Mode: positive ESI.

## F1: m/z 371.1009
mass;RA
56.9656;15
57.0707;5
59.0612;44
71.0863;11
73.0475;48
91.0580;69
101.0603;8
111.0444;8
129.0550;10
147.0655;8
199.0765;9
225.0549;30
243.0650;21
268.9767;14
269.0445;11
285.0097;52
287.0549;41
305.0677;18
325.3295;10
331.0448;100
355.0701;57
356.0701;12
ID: By mass alone: 71.0863 C5H11+, 59.0612 C2H7N2+. Formula: undetermined. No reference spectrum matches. RT = 2.3 min

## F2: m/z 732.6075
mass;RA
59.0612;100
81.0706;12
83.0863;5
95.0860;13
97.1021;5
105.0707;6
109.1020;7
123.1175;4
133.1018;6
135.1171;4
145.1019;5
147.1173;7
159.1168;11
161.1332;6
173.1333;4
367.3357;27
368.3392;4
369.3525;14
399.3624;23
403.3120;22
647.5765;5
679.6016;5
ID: By mass alone: 161.1332 C12H17+, 159.1168 C12H15+, 147.1173 C11H15+, 133.1018 C10H13+, 109.1020 C8H13+, 105.0707 C8H9+, 95.0860 C7H11+, 83.0863 C6H11+, 81.0706 C6H9+, 59.0612 C2H7N2+. Formula: undetermined. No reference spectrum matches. RT = 13.0 min

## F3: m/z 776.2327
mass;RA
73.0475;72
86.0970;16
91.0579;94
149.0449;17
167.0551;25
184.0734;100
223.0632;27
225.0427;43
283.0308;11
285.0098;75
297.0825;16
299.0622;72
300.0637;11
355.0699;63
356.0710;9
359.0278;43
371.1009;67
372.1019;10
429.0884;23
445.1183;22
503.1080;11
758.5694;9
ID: Likely siloxane background ion. (p = 0.95). RT = 5.1 min

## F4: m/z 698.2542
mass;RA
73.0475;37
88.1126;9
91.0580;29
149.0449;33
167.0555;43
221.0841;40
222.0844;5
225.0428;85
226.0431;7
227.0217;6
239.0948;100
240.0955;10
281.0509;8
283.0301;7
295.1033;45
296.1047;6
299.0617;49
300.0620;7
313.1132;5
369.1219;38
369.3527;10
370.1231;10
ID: Likely siloxane background ion. (p = 0.95). RT = 11.0 min

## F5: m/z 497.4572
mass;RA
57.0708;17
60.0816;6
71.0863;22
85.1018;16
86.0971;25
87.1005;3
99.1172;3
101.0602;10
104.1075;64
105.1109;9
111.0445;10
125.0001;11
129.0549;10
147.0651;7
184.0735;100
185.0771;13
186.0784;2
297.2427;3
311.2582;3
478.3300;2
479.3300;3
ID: By mass alone: 104.1075 C5H14NO+, 86.0971 C5H12N+, 85.1018 C6H13+, 71.0863 C5H11+, 60.0816 C3H10N+, 57.0708 C4H9+. Formula: undetermined. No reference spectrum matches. RT = 17.1 min

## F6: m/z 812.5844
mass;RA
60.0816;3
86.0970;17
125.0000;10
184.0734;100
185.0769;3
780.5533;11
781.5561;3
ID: Tentative composition C45H83NO9P+. RT = 5.0 min.
Peaks: 86.0970 = C5H12N+; 125.0000 = C2H6O4P+; 184.0734 = C5H15NO4P+; 780.5533 = C44H79NO8P+ (loss of CH4O)

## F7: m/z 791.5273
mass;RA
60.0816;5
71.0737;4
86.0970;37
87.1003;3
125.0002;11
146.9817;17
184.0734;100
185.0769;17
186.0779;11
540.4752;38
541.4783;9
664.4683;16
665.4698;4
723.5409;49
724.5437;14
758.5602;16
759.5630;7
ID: By mass alone: 86.0970 C5H12N+, 60.0816 C3H10N+. Formula: undetermined. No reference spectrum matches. RT = 5.7 min

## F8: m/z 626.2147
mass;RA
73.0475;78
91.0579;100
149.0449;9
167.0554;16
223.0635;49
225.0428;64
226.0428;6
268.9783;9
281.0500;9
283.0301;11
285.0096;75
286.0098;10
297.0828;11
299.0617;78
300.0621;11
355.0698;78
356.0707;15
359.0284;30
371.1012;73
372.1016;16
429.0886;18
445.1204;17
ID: Likely siloxane background ion. (p = 0.95). RT = 6.0 min

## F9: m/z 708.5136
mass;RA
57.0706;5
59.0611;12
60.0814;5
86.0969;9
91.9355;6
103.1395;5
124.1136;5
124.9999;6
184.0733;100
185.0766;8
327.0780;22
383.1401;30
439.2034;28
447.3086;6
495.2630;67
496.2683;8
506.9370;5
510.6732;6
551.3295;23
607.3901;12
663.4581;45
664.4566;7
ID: Losses from the precursor: C2H7N to 663.4581. By mass alone: 124.1136 C8H14N+, 86.0969 C5H12N+, 60.0814 C3H10N+, 59.0611 C2H7N2+. Formula: undetermined. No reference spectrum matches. RT = 8.6 min

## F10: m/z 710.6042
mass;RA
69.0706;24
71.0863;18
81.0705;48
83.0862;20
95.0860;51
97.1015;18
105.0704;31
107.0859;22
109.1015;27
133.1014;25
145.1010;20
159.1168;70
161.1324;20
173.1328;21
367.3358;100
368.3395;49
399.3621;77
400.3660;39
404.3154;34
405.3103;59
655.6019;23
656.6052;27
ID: By mass alone: 173.1328 C13H17+, 161.1324 C12H17+, 159.1168 C12H15+, 133.1014 C10H13+, 109.1015 C8H13+, 107.0859 C8H11+, 105.0704 C8H9+, 97.1015 C7H13+, 95.0860 C7H11+, 83.0862 C6H11+, 81.0705 C6H9+, 71.0863 C5H11+, 69.0706 C5H9+. Formula: undetermined. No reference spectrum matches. RT = 13.3 min

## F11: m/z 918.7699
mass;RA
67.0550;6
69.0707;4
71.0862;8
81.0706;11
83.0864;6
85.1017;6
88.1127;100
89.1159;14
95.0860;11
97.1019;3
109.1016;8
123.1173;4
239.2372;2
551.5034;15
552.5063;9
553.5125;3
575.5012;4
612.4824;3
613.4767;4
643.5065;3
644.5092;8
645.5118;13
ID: By mass alone: 109.1016 C8H13+, 95.0860 C7H11+, 88.1127 C5H14N+, 85.1017 C6H13+, 83.0864 C6H11+, 81.0706 C6H9+, 71.0862 C5H11+, 67.0550 C5H7+. Formula: undetermined. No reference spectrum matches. RT = 12.8 min

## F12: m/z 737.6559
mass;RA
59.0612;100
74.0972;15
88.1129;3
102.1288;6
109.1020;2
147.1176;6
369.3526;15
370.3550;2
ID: By mass alone: 147.1176 C11H15+, 102.1288 C6H16N+, 74.0972 C4H12N+, 59.0612 C2H7N2+. Formula: undetermined. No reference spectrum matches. RT = 14.5 min

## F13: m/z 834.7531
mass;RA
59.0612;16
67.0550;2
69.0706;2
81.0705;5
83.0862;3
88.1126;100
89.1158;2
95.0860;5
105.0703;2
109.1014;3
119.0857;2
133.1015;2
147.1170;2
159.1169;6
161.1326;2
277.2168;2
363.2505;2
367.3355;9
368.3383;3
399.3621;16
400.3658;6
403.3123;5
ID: Tentative composition C52H100NO6+. (p = 0.86). RT = 12.2 min.
Peaks: 81.0705 = C6H9+; 95.0860 = C7H11+; 159.1169 = C12H15+; 367.3355 = C27H43+; 399.3621 = C28H47O+

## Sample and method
Run details: run type: pooled QC
Dataset: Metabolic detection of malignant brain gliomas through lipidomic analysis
Tags: Malignant brain gliomas, Lipidomics
